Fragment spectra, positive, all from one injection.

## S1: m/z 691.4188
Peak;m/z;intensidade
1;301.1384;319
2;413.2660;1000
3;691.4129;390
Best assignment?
Ion formula probably C40H60NaO8+. This scan alone may not settle the call. (p = 0.90). RT = 11.3 min

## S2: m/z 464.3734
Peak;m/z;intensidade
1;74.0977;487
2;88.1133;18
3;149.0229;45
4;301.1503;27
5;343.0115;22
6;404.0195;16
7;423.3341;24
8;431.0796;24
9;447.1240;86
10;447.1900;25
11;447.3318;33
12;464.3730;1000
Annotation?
Ion formula probably C28H50NO4+. This scan alone may not settle the call. RT = 11.6 min

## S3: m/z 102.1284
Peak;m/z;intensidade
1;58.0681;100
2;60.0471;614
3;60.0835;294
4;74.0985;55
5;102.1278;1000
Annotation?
Ion formula probably C6H16N+. RT = 11.3 min

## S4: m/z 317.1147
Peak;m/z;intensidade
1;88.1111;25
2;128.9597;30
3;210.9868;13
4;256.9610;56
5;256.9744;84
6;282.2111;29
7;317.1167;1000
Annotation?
Ion formula probably C16H22KO4+. This ion alone may not settle the call. RT = 11.4 min

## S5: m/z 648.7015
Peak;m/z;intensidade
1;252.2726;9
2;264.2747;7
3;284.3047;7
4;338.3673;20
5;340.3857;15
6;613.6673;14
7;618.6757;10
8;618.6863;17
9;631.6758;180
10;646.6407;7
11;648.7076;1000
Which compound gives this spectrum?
Neutral losses: NH3 to 631.6758. Candidate ion formulas, none certain: C44H90NO+ (score 0.80, explains 42%). Assuming C44H90NO+: peaks explained: 631.6758 C44H87O+, 613.6673 C44H85+. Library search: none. RT = 11.3 min

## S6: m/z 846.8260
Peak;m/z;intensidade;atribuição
1;517.4982;66;C35H65O2+
2;519.5146;63;C35H67O2+
3;547.4675;59;
4;547.5405;27;
5;549.4851;77;C35H65O4+
6;549.5546;73;
7;561.5572;24;
8;573.4912;85;
9;573.5611;55;C39H73O2+
10;575.5036;102;
11;575.5760;368;C39H75O2+
12;589.5924;53;C40H77O2+
13;661.6117;710;C43H81O4+
14;788.6229;63;
15;788.8606;137;
16;829.8041;23;
17;829.8466;24;
18;846.8234;1000;C55H108NO4+ precursor
Which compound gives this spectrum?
Ion formula probably C55H108NO4+. This ion alone may not settle the call. (p = 0.55). RT = 11.3 min

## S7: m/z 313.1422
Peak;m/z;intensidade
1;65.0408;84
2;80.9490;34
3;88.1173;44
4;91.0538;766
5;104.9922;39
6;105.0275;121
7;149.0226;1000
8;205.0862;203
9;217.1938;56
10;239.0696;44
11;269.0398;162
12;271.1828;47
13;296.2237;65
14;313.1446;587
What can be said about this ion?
Candidate ion formulas, none certain: C19H21O4+ (score 0.73, explains 44%). Top candidate: [M+H]+ of C19H20O4. Assuming C19H21O4+: main product ions: 239.0696 C15H11O3+, 205.0862 C12H13O3+, 149.0226 C8H5O3+, 91.0538 C7H7+. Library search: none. RT = 11.5 min

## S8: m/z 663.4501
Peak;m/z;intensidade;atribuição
1;327.0879;17;
2;338.3783;18;
3;383.1214;19;
4;383.1490;19;
5;439.1958;45;
6;439.2217;15;
7;495.2579;216;
8;495.2874;50;
9;551.3061;17;
10;551.3304;157;C34H48O4P+
11;551.3630;28;C35H52O3P+
12;585.2421;23;
13;607.3875;287;C38H56O4P+
14;607.4297;18;C39H60O3P+
15;663.4551;1000;C42H64O4P+ precursor
Which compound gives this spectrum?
Likely Tris(2,4-di-tert-butylphenyl)phosphate, CC(C)(C)c1ccc(OP(=O)(Oc2ccc(C(C)(C)C)cc2C(C)(C)C)Oc2ccc(C(C)(C)C)cc2C(C)(C)C)c(C(C)(C)C)c1 (C42H63O4P, [M+H]+). This scan alone may not settle the call. (p = 0.72). RT = 11.3 min.
Ranked candidates for C42H63O4P [M+H]+: Tris(2,4-di-tert-butylphenyl)phosphate, CC(C)(C)c1ccc(OP(=O)(Oc2ccc(C(C)(C)C)cc2C(C)(C)C)Oc2ccc(C(C)(C)C)cc2C(C)(C)C)c(C(C)(C)C)c1 (0.72); tris(3,5-ditert-butylphenyl) phosphate, CC(C)(C)c1cc(OP(=O)(Oc2cc(C(C)(C)C)cc(C(C)(C)C)c2)Oc2cc(C(C)(C)C)cc(C(C)(C)C)c2)cc(C(C)(C)C)c1 (0.04); not listed (0.24)

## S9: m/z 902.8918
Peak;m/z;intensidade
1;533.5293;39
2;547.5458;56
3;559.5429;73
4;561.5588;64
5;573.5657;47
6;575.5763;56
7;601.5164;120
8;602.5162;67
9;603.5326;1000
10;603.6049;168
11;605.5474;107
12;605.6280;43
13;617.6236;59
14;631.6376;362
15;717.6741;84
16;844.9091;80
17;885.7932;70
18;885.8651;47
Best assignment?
Ion formula probably C59H116NO4+. This ion alone may not settle the call. RT = 11.8 min

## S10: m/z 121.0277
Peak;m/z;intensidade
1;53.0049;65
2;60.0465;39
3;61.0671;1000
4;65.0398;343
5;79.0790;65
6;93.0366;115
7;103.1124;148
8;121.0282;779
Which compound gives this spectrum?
Likely formula C7H4O2 ([M+H]+, ion C7H5O2+). RT = 11.4 min

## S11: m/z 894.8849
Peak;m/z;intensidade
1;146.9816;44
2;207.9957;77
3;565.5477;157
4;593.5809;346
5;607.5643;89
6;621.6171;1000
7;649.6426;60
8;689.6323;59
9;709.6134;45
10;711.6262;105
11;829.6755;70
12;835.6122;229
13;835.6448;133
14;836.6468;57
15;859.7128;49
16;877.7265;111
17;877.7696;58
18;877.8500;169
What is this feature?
Composition C57H116NO5+; not identified further. This scan alone may not settle the call. RT = 11.7 min

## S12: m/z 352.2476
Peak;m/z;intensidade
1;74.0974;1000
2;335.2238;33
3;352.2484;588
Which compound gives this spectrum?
Composition C20H34NO4+; not identified further. This scan alone may not settle the call. RT = 11.4 min

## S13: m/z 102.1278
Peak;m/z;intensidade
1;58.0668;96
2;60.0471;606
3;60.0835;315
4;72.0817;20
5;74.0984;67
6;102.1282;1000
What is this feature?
Ion formula probably C6H16N+. RT = 11.7 min

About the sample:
Sample origin: Mus musculus
Treatment: high-fat diet
Material: dorsal root ganglia
Strain: C57BL/6
Time: 16 weeks of age
Project: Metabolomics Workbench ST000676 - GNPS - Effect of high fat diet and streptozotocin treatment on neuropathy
